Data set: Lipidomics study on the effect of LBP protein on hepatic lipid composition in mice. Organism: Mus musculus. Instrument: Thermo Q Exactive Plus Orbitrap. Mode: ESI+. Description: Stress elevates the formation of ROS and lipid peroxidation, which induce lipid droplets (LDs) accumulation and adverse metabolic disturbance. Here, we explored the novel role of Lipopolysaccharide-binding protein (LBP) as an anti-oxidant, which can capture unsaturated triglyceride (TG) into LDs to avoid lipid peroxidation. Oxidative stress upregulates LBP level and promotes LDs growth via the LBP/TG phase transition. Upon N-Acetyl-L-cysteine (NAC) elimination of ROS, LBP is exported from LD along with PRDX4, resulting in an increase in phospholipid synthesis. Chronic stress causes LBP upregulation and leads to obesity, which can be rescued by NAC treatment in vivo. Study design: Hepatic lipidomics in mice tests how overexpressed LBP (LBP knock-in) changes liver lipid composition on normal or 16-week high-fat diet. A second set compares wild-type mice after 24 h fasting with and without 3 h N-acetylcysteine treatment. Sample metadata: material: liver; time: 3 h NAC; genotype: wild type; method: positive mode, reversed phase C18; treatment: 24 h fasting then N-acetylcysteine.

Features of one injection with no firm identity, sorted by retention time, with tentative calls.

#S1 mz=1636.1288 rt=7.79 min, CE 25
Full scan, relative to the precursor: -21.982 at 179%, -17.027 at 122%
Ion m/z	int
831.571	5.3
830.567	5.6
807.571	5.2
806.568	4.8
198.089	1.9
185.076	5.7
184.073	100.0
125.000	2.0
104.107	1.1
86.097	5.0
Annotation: Tentative composition C94H161N2O16P2+.
Annotated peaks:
  184.073 C5H15NO4P+
  86.097 C5H12N+

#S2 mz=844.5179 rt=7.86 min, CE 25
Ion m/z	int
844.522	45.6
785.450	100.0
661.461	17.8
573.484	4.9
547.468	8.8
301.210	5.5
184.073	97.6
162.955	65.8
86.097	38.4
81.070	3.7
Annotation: Losses from the precursor: C3H9N to 785.450. Fragments with one fitting formula: 86.097 C5H12N+. Formula: undetermined. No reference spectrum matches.

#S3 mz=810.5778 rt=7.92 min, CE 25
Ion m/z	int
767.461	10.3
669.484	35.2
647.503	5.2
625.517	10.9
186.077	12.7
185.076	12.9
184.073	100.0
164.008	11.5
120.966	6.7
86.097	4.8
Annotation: Tentative composition C42H83NO11P+. The selected precursor is its M+2 isotope peak. The spectrum may be mixed.

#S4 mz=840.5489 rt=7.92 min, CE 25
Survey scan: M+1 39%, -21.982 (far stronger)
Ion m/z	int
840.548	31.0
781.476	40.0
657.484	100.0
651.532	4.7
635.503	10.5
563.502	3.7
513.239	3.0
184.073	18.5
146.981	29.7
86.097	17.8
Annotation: Tentative composition C47H80NNaO8P+.
Annotated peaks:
  840.548 C47H80NNaO8P+ (precursor)
  146.981 C2H5NaO4P+
  86.097 C5H12N+

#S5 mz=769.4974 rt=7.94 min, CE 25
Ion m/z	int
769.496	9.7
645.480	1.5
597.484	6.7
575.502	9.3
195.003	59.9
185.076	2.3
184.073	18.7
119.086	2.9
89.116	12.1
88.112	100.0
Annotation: Tentative composition C40H75NaO10P+. This scan alone may not settle the call. Much of the strong signal is not assigned to this ion. The spectrum may be mixed.

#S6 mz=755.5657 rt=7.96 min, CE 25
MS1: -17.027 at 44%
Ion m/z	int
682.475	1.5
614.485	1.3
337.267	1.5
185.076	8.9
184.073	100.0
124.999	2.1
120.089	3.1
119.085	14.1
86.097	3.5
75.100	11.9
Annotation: Fragments with one fitting formula: 119.085 C9H11+. Candidate ion formulas, none certain: C42H80N2O7P+, score 0.11. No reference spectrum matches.

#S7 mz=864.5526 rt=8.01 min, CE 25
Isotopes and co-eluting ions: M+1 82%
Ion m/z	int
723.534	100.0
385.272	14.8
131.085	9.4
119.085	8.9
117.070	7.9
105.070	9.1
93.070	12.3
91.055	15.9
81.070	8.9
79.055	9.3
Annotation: Ion formula C51H79NO8P+; adduct and structure open.

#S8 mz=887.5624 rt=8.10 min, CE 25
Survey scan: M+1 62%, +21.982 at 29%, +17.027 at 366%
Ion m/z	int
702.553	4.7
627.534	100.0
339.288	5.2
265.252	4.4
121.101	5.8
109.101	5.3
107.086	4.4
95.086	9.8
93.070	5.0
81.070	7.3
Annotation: Ion C47H84O13P+, likely [M+H]+ of C47H83O13P; structure open. Likely class: Glycerophospholipids.
Annotated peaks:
  627.534 C41H71O4+
  121.101 C9H13+
  109.101 C8H13+
  107.086 C8H11+
  95.086 C7H11+
  93.070 C7H9+
  81.070 C6H9+

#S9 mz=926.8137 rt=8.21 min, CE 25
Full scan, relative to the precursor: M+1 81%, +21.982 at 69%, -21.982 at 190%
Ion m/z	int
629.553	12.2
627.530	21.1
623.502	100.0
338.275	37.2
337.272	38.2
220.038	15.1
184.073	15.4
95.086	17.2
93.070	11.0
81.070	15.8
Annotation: Tentative composition C59H108NO6+.

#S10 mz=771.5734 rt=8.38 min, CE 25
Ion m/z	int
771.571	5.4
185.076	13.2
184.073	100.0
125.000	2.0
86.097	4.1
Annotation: Ion formula C43H81NO8P+; adduct and structure open. Likely class: Glycerophospholipids. The selected precursor is its M+1 isotope peak.

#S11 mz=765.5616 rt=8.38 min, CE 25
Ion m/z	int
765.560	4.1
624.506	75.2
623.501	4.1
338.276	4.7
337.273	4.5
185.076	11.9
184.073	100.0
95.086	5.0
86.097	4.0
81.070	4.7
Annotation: Likely the lipid PC O-36:6 (C44H78NO7P, [M+H]+). The selected precursor is its M+1 isotope peak.

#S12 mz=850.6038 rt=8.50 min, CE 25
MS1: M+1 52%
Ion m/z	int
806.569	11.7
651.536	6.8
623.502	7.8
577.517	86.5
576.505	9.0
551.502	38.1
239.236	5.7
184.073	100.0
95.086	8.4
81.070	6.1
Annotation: Fragments with one fitting formula: 95.086 C7H11+, 81.070 C6H9+. Formula: undetermined. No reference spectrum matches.

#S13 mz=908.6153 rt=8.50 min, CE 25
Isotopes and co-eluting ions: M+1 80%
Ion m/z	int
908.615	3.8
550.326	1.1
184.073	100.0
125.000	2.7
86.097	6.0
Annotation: Tentatively the lipid PC 46:11 (C54H86NO8P, [M+H]+).
Annotated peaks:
  908.615 C54H87NO8P+ (precursor)
  184.073 C5H15NO4P+
  86.097 C5H12N+

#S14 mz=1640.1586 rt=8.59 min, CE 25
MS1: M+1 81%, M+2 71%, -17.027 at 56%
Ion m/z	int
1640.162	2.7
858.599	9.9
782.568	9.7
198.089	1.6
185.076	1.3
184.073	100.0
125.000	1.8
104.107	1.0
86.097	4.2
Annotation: Tentative composition C94H165N2O16P2+.
Annotated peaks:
  1640.162 C94H165N2O16P2+ (precursor)
  184.073 C5H15NO4P+
  86.097 C5H12N+

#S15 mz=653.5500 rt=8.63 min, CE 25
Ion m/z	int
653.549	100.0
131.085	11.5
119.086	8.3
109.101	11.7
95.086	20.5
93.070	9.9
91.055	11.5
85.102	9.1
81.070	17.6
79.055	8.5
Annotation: Tentative composition C43H73O4+. Likely class: Glycerolipids.
Annotated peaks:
  653.549 C43H73O4+ (precursor)
  131.085 C10H11+
  119.086 C9H11+
  109.101 C8H13+
  95.086 C7H11+
  93.070 C7H9+
  91.055 C7H7+
  85.102 C6H13+
  81.070 C6H9+
  79.055 C6H7+
